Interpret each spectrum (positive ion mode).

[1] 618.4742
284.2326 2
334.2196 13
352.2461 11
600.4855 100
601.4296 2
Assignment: The ion is C34H68NO6S+. A better scan would help confirm this. Much of the strong signal is not assigned to this ion. Retention 14.0 min.

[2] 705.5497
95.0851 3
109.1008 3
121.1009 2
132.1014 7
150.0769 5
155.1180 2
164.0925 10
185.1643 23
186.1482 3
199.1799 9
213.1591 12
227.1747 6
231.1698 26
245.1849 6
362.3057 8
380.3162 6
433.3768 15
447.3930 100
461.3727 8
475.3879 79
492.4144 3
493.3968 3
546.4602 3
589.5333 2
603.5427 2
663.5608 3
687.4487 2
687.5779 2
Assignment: By mass alone: 164.0925 C7H10N5+, 132.1014 C6H14NO2+. Retention 14.0 min.

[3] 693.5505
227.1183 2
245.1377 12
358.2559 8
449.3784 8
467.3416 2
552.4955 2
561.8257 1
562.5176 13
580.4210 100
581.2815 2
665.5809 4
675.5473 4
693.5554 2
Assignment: Candidate ion formulas, none certain: C37H78N2O7P+ (68% of fragment height). Retention 14.0 min.

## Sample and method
Source given for the study: soil microbial community
Acquired on: LTQ Orbitrap Velos Pro
Run details: treatment: rewetting with water to 19% gravimetric water; material: arid grassland soil; method: LC-MS/MS positive mode, reversed-phase lipidomics; time: 20 min after wet-up
Title: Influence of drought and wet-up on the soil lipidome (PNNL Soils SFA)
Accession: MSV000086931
